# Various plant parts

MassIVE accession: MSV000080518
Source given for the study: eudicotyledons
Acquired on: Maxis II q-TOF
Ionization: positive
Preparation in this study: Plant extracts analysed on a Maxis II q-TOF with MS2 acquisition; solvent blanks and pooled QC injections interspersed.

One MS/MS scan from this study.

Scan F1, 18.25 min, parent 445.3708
m [4–15 %]: [83.0857 [C6H11+]; 95.0861 [C7H11+]; 97.1015 [C7H13+]; 109.1012 [C8H13+]; 111.1167 [C8H15+]; 123.1168; 135.1169; 149.1331; 165.0543 [C9H9O3+]; 165.0908 [C10H13O2+]; 177.1635 [C13H21+]; 209.1900 [C14H25O+]; 233.2254 [C17H29+]; 410.3873; 417.3731 [C28H49O2+ (CO lost)]; 429.3989]
s [15–50 %]: [163.1487; 191.1800; 193.0856 [C11H13O3+]; 205.1956 [C15H25+]; 219.2105 [C16H27+]; 289.2886 [C21H37+]; 307.2997 [C21H39O+]; 409.3832]
vs [> 50 %]: [139.0757 [C8H11O2+]; 427.3949; 428.3979; 445.3686 [C29H49O3+ precursor]]
Best ion formula, uncertain: C29H49O3+. This scan alone may not settle the call.
